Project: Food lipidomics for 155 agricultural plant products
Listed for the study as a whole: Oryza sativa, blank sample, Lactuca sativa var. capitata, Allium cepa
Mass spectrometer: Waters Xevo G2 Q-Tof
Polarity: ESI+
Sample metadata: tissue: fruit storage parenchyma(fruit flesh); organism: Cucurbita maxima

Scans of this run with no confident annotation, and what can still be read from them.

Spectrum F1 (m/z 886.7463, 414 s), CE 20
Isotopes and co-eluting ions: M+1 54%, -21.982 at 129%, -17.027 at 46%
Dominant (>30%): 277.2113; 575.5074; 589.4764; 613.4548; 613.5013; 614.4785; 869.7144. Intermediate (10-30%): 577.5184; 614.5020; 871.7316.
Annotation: Ion formula probably C55H100NO7+. The call may need more than this one scan.

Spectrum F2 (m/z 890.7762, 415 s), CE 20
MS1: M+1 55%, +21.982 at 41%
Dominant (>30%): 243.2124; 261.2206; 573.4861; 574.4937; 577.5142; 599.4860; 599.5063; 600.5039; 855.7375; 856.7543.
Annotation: Composition C55H104NO7+; not identified further. Likely class: Glycerolipids.
Peak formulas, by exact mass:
- m/z 243.2124 C18H27+
- m/z 261.2206 C18H29O+
- m/z 573.4861 C37H65O4+
- m/z 574.4937 C37H66O4+•
- m/z 599.4860 C35H67O7+
- m/z 856.7543 C55H100O6+•

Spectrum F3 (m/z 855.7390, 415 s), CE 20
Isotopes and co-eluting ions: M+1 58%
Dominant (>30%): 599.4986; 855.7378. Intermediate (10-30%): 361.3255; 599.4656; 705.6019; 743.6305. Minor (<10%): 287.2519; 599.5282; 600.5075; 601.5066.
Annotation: Composition C55H99O6+; not identified further. A better scan would help confirm this.

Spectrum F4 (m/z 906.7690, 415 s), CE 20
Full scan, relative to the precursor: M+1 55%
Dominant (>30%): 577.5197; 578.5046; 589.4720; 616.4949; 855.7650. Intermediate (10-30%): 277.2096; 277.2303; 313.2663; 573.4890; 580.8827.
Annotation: Composition C55H104NO8+; not identified further. Likely class: Glycerolipids. A better scan would help confirm this.
Peak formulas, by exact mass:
- m/z 573.4890 C37H65O4+
- m/z 577.5197 C37H69O4+
- m/z 589.4720 C36H63NO5+•

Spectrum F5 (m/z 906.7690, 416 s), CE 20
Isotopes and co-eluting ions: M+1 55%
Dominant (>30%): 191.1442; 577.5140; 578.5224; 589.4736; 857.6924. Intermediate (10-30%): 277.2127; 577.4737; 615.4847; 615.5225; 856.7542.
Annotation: Composition C55H104NO8+; not identified further. A better scan would help confirm this.

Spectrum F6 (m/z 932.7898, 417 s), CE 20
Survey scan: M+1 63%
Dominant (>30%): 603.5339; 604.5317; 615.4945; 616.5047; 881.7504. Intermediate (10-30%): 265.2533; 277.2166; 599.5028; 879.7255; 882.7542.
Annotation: Ion formula probably C57H106NO8+. Likely class: Glycerolipids.
Peak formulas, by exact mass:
- m/z 265.2533 C18H33O+
- m/z 277.2166 C18H29O2+
- m/z 599.5028 C39H67O4+
- m/z 603.5339 C39H71O4+
- m/z 604.5317 C38H70NO4+
- m/z 615.4945 C39H67O5+
- m/z 616.5047 C39H68O5+•
- m/z 881.7504 C56H99NO6+•
- m/z 882.7542 C56H100NO6+

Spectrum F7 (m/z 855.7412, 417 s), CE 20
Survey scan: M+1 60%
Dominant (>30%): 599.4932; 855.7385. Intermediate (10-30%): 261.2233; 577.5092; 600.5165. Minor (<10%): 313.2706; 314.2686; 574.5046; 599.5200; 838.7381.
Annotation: Composition C55H99O6+; not identified further. A better scan would help confirm this.

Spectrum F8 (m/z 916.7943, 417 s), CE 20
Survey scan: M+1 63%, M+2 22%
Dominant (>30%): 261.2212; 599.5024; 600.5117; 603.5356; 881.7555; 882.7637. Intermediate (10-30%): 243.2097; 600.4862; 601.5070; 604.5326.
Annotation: Ion formula probably C57H106NO7+.
Peak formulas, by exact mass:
- m/z 243.2097 C18H27+
- m/z 261.2212 C18H29O+
- m/z 599.5024 C39H67O4+
- m/z 600.4862 C34H66NO7+
- m/z 600.5117 C39H68O4+•
- m/z 603.5356 C39H71O4+
- m/z 604.5326 C38H70NO4+
- m/z 881.7555 C57H101O6+
- m/z 882.7637 C57H102O6+•

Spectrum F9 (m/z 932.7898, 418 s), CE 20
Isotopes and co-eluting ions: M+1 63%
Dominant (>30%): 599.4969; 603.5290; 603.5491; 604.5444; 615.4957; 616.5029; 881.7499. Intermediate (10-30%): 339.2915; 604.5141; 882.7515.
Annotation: Ion formula probably C57H106NO8+. Likely class: Glycerolipids.
Peak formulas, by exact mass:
- m/z 604.5141 C34H70NO7+
- m/z 604.5444 C39H72O4+•
- m/z 615.4957 C39H67O5+
- m/z 616.5029 C39H68O5+•
- m/z 881.7499 C56H99NO6+•
- m/z 882.7515 C56H100NO6+

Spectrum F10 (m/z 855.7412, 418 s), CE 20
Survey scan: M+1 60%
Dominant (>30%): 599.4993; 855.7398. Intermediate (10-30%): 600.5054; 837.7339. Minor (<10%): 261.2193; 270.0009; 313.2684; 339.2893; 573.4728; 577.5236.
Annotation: Ion C55H99O6+, likely [M+H]+ of C55H98O6; structure open. Likely class: Glycerolipids.
Peak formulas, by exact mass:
- m/z 339.2893 C21H39O3+
- m/z 599.4993 C39H67O4+
- m/z 837.7339 C55H97O5+
- m/z 855.7398 C55H99O6+ precursor

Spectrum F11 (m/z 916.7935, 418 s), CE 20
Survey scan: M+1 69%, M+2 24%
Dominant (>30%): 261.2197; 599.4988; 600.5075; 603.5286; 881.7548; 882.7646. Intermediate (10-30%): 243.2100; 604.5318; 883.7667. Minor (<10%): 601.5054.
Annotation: Ion formula probably C57H106NO7+.
Peak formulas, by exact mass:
- m/z 243.2100 C18H27+
- m/z 261.2197 C18H29O+
- m/z 600.5075 C39H68O4+•
- m/z 604.5318 C38H70NO4+
- m/z 881.7548 C57H101O6+
- m/z 882.7646 C57H102O6+•

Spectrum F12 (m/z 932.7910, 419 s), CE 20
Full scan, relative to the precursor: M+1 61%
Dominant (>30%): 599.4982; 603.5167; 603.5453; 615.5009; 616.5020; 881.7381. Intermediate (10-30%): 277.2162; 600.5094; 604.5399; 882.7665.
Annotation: Ion formula probably C57H106NO8+. Likely class: Glycerolipids.
Peak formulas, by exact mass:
- m/z 277.2162 C18H29O2+
- m/z 600.5094 C39H68O4+•
- m/z 603.5167 C35H71O7+
- m/z 604.5399 C39H72O4+•
- m/z 615.5009 C39H67O5+

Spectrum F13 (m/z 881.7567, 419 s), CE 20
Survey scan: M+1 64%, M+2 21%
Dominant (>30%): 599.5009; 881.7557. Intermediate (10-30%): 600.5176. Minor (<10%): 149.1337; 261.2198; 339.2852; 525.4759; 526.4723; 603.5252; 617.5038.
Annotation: Ion C57H101O6+, likely [M+H]+ of C57H100O6; structure open. Likely class: Glycerolipids.
Peak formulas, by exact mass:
- m/z 261.2198 C18H29O+
- m/z 526.4723 C36H62O2+•
- m/z 599.5009 C39H67O4+
- m/z 881.7557 C57H101O6+ precursor

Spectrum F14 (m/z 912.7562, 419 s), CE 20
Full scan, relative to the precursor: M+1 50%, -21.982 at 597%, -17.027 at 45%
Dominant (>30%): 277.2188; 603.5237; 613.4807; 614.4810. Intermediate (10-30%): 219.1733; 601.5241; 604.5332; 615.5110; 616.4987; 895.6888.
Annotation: Ion formula probably C57H102NO7+. A better scan would help confirm this.
Peak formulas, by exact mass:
- m/z 219.1733 C15H23O+
- m/z 603.5237 C38H69NO4+•
- m/z 604.5332 C38H70NO4+
- m/z 613.4807 C39H65O5+
- m/z 614.4810 C38H64NO5+

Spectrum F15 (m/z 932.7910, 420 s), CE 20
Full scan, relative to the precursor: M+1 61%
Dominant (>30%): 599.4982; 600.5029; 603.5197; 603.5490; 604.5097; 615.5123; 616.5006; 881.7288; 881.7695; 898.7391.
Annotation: Ion formula probably C57H106NO8+. A better scan would help confirm this.
